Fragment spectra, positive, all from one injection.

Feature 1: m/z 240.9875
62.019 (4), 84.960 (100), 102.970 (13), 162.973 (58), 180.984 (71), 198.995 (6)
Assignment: Likely inorganic or metal-containing ion. (p = 0.80). Retention 1.1 min.

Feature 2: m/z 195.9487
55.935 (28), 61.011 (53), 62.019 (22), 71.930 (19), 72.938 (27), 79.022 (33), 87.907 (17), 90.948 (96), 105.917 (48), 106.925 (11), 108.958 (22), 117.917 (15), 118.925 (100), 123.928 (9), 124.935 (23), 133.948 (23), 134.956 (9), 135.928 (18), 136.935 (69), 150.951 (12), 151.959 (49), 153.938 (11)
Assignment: Likely inorganic or metal-containing ion. (p = 0.80). Retention 1.2 min.

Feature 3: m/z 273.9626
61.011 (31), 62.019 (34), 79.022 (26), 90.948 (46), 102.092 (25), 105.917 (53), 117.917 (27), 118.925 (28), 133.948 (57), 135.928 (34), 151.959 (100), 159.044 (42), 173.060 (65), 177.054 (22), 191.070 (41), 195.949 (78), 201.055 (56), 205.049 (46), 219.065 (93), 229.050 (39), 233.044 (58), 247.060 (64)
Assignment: Probably not a sample metabolite as such: iron adduct ion, FeC11H8NO2S+. (p = 0.85). Retention 1.2 min.

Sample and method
Organism or sample type: Euphorbiaceae
Acquired on: Q-Exactive Plus
Study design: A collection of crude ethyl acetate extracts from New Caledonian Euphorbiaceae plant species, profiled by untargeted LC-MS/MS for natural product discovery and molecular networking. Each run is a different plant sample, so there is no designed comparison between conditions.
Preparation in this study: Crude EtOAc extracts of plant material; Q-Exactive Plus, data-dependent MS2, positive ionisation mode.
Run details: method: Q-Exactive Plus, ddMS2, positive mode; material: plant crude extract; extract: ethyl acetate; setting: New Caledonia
Dataset: New Caledonian Euphorbiaceae part1
Keywords: euphorbiaceae, new-caledonia
